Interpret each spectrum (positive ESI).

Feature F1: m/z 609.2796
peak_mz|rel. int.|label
195.056|15|C12H7N2O+
236.279|8|
365.297|12|C25H37N2+
368.225|13|
395.267|6|C25H35N2O2+
397.265|98|C28H33N2+
436.297|14|
448.186|100|
577.263|27|
Interpretation: [M+H]+ of C33H40N2O9; best candidate, uncertain: Reserpine, COC(=O)C1C2CC3c4[nH]c5cc(OC)ccc5c4CCN3CC2CC(OC(=O)c2cc(OC)c(OC)c(OC)c2)C1OC. A better scan would help confirm this. (p = 0.61). Retention time: 55.3 min. Energy setting: 35.
Chance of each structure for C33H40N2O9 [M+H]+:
- Reserpine, COC(=O)C1C2CC3c4[nH]c5cc(OC)ccc5c4CCN3CC2CC(OC(=O)c2cc(OC)c(OC)c(OC)c2)C1OC (0.61)
- other (0.39)

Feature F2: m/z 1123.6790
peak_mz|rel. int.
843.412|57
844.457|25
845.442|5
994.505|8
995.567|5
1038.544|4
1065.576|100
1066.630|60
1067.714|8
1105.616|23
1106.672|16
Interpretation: Tentative composition C60H92N8NaO11+. A better scan would help confirm this. (p = 0.70). Retention time: 55.5 min. Energy setting: 35.

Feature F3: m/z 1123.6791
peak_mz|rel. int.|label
843.465|50|
844.423|21|
845.468|7|
994.593|7|
995.571|4|
1065.649|100|
1066.644|58|C59H89N5NaO11+
1067.599|7|
1105.624|23|
1106.647|15|C60H89N7NaO11+
Interpretation: Tentative composition C60H92N8NaO11+. A better scan would help confirm this. (p = 0.70). Retention time: 55.5 min. Energy setting: 35.

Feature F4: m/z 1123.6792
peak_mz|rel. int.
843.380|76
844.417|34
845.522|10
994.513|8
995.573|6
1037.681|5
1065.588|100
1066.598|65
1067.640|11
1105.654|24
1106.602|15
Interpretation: Tentative composition C60H92N8NaO11+. A better scan would help confirm this. (p = 0.85). Retention time: 55.4 min. Energy setting: 35.

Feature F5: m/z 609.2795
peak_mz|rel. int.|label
195.102|16|C11H15O3+
236.213|8|
365.281|14|
368.247|12|
395.376|6|
396.458|18|
397.235|95|
436.164|13|
448.235|100|
577.316|26|
591.331|4|
Interpretation: Likely Reserpine, COC(=O)C1C2CC3c4[nH]c5cc(OC)ccc5c4CCN3CC2CC(OC(=O)c2cc(OC)c(OC)c(OC)c2)C1OC or a close isomer (C33H40N2O9, [M+H]+). A better scan would help confirm this. (p = 0.76). Retention time: 55.4 min. Energy setting: 35.
Chance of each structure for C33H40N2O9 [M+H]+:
- Reserpine, COC(=O)C1C2CC3c4[nH]c5cc(OC)ccc5c4CCN3CC2CC(OC(=O)c2cc(OC)c(OC)c(OC)c2)C1OC (0.40)
- Methoserpidine, COC(=O)C1C2CC3c4[nH]c5ccc(OC)cc5c4CCN3CC2CC(OC(=O)c2cc(OC)c(OC)c(OC)c2)C1OC (0.13)
- other (0.47)

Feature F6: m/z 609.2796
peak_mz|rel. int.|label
195.075|16|C9H11N2O3+
236.226|8|
365.167|15|
368.237|10|C27H30N+
395.217|6|C20H31N2O6+
396.263|13|
397.275|96|C26H37O3+
436.165|13|
448.214|100|C27H30NO5+
577.267|27|
591.297|4|
Interpretation: Likely formula C33H40N2O9 ([M+H]+, ion C33H41N2O9+). A better scan would help confirm this. (p = 0.72). Retention time: 55.4 min. Energy setting: 35.
Chance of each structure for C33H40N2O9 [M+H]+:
- Reserpine, COC(=O)C1C2CC3c4[nH]c5cc(OC)ccc5c4CCN3CC2CC(OC(=O)c2cc(OC)c(OC)c(OC)c2)C1OC (0.30)
- Methoserpidine, COC(=O)C1C2CC3c4[nH]c5ccc(OC)cc5c4CCN3CC2CC(OC(=O)c2cc(OC)c(OC)c(OC)c2)C1OC (0.13)
- other (0.57)

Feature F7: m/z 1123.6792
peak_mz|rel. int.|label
843.462|86|
844.473|33|
845.401|9|
994.553|9|
995.587|5|
1037.524|5|
1065.577|100|
1066.639|67|C59H89N5NaO11+
1067.693|11|
1105.602|26|
1106.683|18|
Interpretation: Tentative composition C60H92N8NaO11+. A better scan would help confirm this. (p = 0.70). Retention time: 55.4 min. Energy setting: 35.

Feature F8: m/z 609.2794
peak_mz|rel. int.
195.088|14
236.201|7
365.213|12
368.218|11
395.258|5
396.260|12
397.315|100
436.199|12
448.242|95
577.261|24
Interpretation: Tentative composition C33H41N2O9+. A better scan would help confirm this. Retention time: 55.4 min. Energy setting: 35.

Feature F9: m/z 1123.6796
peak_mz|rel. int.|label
843.415|51|
844.494|23|
845.494|5|
994.656|7|
1065.641|100|
1066.615|49|C57H85N7NaO11+
1067.728|7|
1105.659|22|C60H90N8NaO10+
1106.633|15|
Interpretation: Tentative composition C60H92N8NaO11+. A better scan would help confirm this. (p = 0.70). Retention time: 55.4 min. Energy setting: 35.

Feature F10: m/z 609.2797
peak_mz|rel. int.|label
195.139|17|C12H19O2+
236.178|8|
365.182|14|
368.305|12|
395.282|6|
396.240|12|C21H34NO6+
397.274|100|C26H37O3+
436.197|12|C22H30NO8+
448.254|100|
577.250|25|C32H37N2O8+
Interpretation: Likely formula C33H40N2O9 ([M+H]+, ion C33H41N2O9+). A better scan would help confirm this. (p = 0.72). Retention time: 55.4 min. Energy setting: 35.
Chance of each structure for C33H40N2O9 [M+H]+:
- Reserpine, COC(=O)C1C2CC3c4[nH]c5cc(OC)ccc5c4CCN3CC2CC(OC(=O)c2cc(OC)c(OC)c(OC)c2)C1OC (0.30)
- Methoserpidine, COC(=O)C1C2CC3c4[nH]c5ccc(OC)cc5c4CCN3CC2CC(OC(=O)c2cc(OC)c(OC)c(OC)c2)C1OC (0.13)
- other (0.57)

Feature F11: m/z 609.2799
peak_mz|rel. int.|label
195.096|22|C6H15N2O5+
236.175|10|
363.333|6|
365.200|17|C26H25N2+
366.195|5|
368.113|11|C20H18NO6+
395.237|51|
396.244|12|
397.248|98|C24H33N2O3+
398.406|21|
436.196|12|C22H30NO8+
448.229|100|
449.312|19|
577.300|23|
578.263|6|
591.324|4|
592.269|4|
Interpretation: [M+H]+ of C33H40N2O9; best candidate, uncertain: Reserpine, COC(=O)C1C2CC3c4[nH]c5cc(OC)ccc5c4CCN3CC2CC(OC(=O)c2cc(OC)c(OC)c(OC)c2)C1OC. A better scan would help confirm this. (p = 0.51). Retention time: 55.5 min. Energy setting: 35.
Chance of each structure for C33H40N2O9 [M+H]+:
- Reserpine, COC(=O)C1C2CC3c4[nH]c5cc(OC)ccc5c4CCN3CC2CC(OC(=O)c2cc(OC)c(OC)c(OC)c2)C1OC (0.51)
- Methoserpidine, COC(=O)C1C2CC3c4[nH]c5ccc(OC)cc5c4CCN3CC2CC(OC(=O)c2cc(OC)c(OC)c(OC)c2)C1OC (0.15)
- other (0.34)

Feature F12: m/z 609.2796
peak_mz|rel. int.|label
195.042|16|C8H7N2O4+
236.217|8|
365.176|14|C23H25O4+
368.320|9|
395.307|4|
397.291|89|C30H37+
436.140|12|C24H22NO7+
448.222|100|
577.305|24|
Interpretation: Likely Reserpine, COC(=O)C1C2CC3c4[nH]c5cc(OC)ccc5c4CCN3CC2CC(OC(=O)c2cc(OC)c(OC)c(OC)c2)C1OC or a close isomer (C33H40N2O9, [M+H]+). A better scan would help confirm this. (p = 0.77). Retention time: 55.5 min. Energy setting: 35.
Chance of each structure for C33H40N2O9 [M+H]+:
- Reserpine, COC(=O)C1C2CC3c4[nH]c5cc(OC)ccc5c4CCN3CC2CC(OC(=O)c2cc(OC)c(OC)c(OC)c2)C1OC (0.40)
- Methoserpidine, COC(=O)C1C2CC3c4[nH]c5ccc(OC)cc5c4CCN3CC2CC(OC(=O)c2cc(OC)c(OC)c(OC)c2)C1OC (0.12)
- other (0.48)

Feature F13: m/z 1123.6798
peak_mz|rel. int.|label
843.462|77|
844.490|34|
845.466|8|
994.566|8|
995.562|4|
1065.650|100|
1066.623|54|C57H85N7NaO11+
1067.596|7|
1105.647|23|
1106.687|16|
Interpretation: Tentative composition C60H92N8NaO11+. A better scan would help confirm this. (p = 0.85). Retention time: 55.4 min. Energy setting: 35.

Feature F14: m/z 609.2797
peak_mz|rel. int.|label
195.099|15|C6H15N2O5+
236.126|7|
365.276|14|
368.308|12|
395.339|6|
397.291|90|C30H37+
436.204|14|
448.198|100|C23H30NO8+
577.279|25|
Interpretation: [M+H]+ of C33H40N2O9, probably Reserpine, COC(=O)C1C2CC3c4[nH]c5cc(OC)ccc5c4CCN3CC2CC(OC(=O)c2cc(OC)c(OC)c(OC)c2)C1OC. (p = 0.84). Retention time: 55.5 min. Energy setting: 35.
Chance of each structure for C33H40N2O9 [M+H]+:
- Reserpine, COC(=O)C1C2CC3c4[nH]c5cc(OC)ccc5c4CCN3CC2CC(OC(=O)c2cc(OC)c(OC)c(OC)c2)C1OC (0.84)
- other (0.16)

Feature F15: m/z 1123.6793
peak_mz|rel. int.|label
843.501|67|
844.454|24|
845.452|8|
994.688|7|
995.674|5|
1037.574|5|C54H78N8NaO11+
1065.583|100|
1066.674|59|
1067.631|10|
1105.658|23|C60H90N8NaO10+
1106.688|14|
Interpretation: Tentative composition C60H92N8NaO11+. A better scan would help confirm this. (p = 0.70). Retention time: 55.5 min. Energy setting: 35.

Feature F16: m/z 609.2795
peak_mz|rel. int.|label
195.060|17|C5H11N2O6+
236.135|7|
365.219|14|C17H33O8+
368.232|10|
395.295|6|
396.474|19|
397.290|100|C30H37+
436.137|15|C24H22NO7+
448.234|97|C24H34NO7+
577.250|24|C32H37N2O8+
Interpretation: Likely Reserpine, COC(=O)C1C2CC3c4[nH]c5cc(OC)ccc5c4CCN3CC2CC(OC(=O)c2cc(OC)c(OC)c(OC)c2)C1OC or a close isomer (C33H40N2O9, [M+H]+). A better scan would help confirm this. (p = 0.72). Retention time: 55.5 min. Energy setting: 35.
Chance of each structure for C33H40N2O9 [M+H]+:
- Reserpine, COC(=O)C1C2CC3c4[nH]c5cc(OC)ccc5c4CCN3CC2CC(OC(=O)c2cc(OC)c(OC)c(OC)c2)C1OC (0.40)
- Methoserpidine, COC(=O)C1C2CC3c4[nH]c5ccc(OC)cc5c4CCN3CC2CC(OC(=O)c2cc(OC)c(OC)c(OC)c2)C1OC (0.12)
- other (0.48)

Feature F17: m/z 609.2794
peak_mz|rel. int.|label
195.057|15|C12H7N2O+
236.175|8|
365.234|12|C21H33O5+
368.175|10|
395.266|6|
397.258|88|
436.249|15|C27H34NO4+
448.230|100|
577.334|25|
Interpretation: Likely Reserpine, COC(=O)C1C2CC3c4[nH]c5cc(OC)ccc5c4CCN3CC2CC(OC(=O)c2cc(OC)c(OC)c(OC)c2)C1OC or a close isomer (C33H40N2O9, [M+H]+). A better scan would help confirm this. (p = 0.76). Retention time: 55.5 min. Energy setting: 35.
Chance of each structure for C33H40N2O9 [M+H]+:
- Reserpine, COC(=O)C1C2CC3c4[nH]c5cc(OC)ccc5c4CCN3CC2CC(OC(=O)c2cc(OC)c(OC)c(OC)c2)C1OC (0.40)
- Methoserpidine, COC(=O)C1C2CC3c4[nH]c5ccc(OC)cc5c4CCN3CC2CC(OC(=O)c2cc(OC)c(OC)c(OC)c2)C1OC (0.12)
- other (0.48)

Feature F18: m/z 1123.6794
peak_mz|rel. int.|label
843.416|74|
844.452|32|
845.477|10|
994.523|8|C52H73N7NaO11+
1037.519|4|
1065.615|100|
1066.625|56|C57H85N7NaO11+
1067.677|8|C59H92N6NaO10+
1105.683|23|
1106.603|15|
Interpretation: [M+Na]+ of C60H92N8O11; a weak lead is Aureobasidin A, CCC(C)C1NC(=O)C2CCCN2C(=O)C(Cc2ccccc2)N(C)C(=O)C(Cc2ccccc2)NC(=O)C(C(C)C)N(C)C(=O)C(C(C)CC)OC(=O)C(C(C)(C)O)N(C)C(=O)C(CC(C)C)NC(=O)C(C(C)C)N(C)C1=O or something close to it. A better scan would help confirm this. (p = 0.68). Retention time: 55.3 min. Energy setting: 35.
Chance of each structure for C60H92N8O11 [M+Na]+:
- Aureobasidin A, CCC(C)C1NC(=O)C2CCCN2C(=O)C(Cc2ccccc2)N(C)C(=O)C(Cc2ccccc2)NC(=O)C(C(C)C)N(C)C(=O)C(C(C)CC)OC(=O)C(C(C)(C)O)N(C)C(=O)C(CC(C)C)NC(=O)C(C(C)C)N(C)C1=O (0.68)
- other (0.32)

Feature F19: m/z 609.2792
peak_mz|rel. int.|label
195.075|17|C9H11N2O3+
236.109|9|C16H14NO+
365.214|14|
368.222|11|C23H30NO3+
395.233|5|
397.267|92|
436.321|13|
448.191|100|C30H26NO3+
577.362|25|
Interpretation: [M+H]+ of C33H40N2O9; best candidate, uncertain: Reserpine, COC(=O)C1C2CC3c4[nH]c5cc(OC)ccc5c4CCN3CC2CC(OC(=O)c2cc(OC)c(OC)c(OC)c2)C1OC. A better scan would help confirm this. (p = 0.51). Retention time: 55.3 min. Energy setting: 35.
Chance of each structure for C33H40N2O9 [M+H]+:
- Reserpine, COC(=O)C1C2CC3c4[nH]c5cc(OC)ccc5c4CCN3CC2CC(OC(=O)c2cc(OC)c(OC)c(OC)c2)C1OC (0.51)
- Methoserpidine, COC(=O)C1C2CC3c4[nH]c5ccc(OC)cc5c4CCN3CC2CC(OC(=O)c2cc(OC)c(OC)c(OC)c2)C1OC (0.13)
- other (0.36)

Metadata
Organism listed for the study: Cucurbita maxima
Instrument: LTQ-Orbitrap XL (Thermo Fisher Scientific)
This injection: organism: Cucurbita maxima; tissue: fruit; isolate: KDRI2022_SE67_CM0001
Title: LC-MS analysis of boiled squash
